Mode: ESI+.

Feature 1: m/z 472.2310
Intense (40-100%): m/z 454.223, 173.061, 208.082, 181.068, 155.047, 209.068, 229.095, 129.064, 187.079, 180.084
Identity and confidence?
No annotation. RT 85 s.

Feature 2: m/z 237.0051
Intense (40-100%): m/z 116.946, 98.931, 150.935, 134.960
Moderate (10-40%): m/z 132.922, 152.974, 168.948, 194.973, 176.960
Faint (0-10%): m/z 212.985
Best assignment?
Reads as inorganic or metal-containing ion. Confidence 0.80. RT 11 s.

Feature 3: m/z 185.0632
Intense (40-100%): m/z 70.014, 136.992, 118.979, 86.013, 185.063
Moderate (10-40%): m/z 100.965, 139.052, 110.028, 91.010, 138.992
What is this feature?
Not annotated. RT 23 s.

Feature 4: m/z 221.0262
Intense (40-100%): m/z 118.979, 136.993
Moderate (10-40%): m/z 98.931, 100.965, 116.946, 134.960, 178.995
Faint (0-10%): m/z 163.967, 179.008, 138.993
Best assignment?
Reads as inorganic or metal-containing ion. Confidence 0.80. RT 13 s.

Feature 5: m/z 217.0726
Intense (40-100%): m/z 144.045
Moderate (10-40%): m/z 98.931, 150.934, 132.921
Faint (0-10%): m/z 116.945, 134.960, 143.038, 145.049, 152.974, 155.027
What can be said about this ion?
Tentative formulas, best first: C10H9N4O2+ 0.33. RT 98 s.

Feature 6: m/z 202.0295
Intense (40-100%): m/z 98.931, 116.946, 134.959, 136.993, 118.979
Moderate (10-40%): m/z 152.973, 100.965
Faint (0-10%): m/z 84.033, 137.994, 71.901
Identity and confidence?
Reads as inorganic or metal-containing ion. Confidence 0.80. RT 19 s.

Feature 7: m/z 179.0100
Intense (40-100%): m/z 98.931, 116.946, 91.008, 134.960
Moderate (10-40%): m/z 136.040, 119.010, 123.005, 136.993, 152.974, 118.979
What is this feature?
Reads as inorganic or metal-containing ion. A better scan would help confirm this. Confidence 0.78. RT 18 s.

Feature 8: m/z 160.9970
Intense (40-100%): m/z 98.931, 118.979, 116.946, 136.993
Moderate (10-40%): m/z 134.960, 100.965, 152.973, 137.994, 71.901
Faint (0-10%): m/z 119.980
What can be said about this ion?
Reads as inorganic or metal-containing ion. Confidence 0.80. RT 19 s.

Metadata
Source: Pseudomonas fluorescens
MS platform: impact HD
This injection: setting: growth temperature 30 C; strain: DSM 106121; medium: DSMZ medium 514; extract: methanol
Data set: Untargeted LC-MS/MS bacterial exometabolome
